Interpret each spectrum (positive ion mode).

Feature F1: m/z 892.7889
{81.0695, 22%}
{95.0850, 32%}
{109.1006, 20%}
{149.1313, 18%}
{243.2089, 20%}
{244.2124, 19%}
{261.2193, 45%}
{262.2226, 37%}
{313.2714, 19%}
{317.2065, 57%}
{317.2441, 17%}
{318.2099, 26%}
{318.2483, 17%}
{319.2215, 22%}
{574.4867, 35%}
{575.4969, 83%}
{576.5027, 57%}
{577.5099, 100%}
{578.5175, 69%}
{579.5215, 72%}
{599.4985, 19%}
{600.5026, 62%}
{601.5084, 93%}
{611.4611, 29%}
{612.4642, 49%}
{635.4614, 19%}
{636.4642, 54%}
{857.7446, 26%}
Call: Composition C55H104NO7+; not identified further. What was isolated is the M+2 isotope of that ion. The spectrum may be mixed. RT = 13.6 min Collision energy 27.

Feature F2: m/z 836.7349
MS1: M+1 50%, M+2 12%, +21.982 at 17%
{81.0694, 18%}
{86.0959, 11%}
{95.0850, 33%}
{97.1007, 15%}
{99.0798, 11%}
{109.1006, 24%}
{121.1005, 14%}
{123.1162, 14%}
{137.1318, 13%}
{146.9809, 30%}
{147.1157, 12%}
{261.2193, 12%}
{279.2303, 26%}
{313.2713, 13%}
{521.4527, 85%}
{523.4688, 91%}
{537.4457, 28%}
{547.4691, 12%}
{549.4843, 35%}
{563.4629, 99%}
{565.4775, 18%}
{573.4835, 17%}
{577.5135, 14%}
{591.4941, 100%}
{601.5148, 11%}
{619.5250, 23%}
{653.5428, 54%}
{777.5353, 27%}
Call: Tentative composition C51H98NO7+. RT = 13.6 min Collision energy 27.

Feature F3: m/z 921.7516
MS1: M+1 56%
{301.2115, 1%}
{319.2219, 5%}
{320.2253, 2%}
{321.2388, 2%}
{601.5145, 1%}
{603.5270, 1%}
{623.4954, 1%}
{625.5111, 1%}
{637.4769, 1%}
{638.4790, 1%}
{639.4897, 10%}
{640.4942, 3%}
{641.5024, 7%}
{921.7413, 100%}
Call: Tentative composition C57H102NaO7+. RT = 13.6 min Collision energy 27.

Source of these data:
Organism: Helicoverpa armigera
Instrument: Thermo Fusion Tribrid Orbitrap
Material: whole larvae
Treatment: artificial diet (control)
Time: early response (0.5-6 h)
Method: positive mode
Medium: artificial diet
Sample: sample source: Early
Study: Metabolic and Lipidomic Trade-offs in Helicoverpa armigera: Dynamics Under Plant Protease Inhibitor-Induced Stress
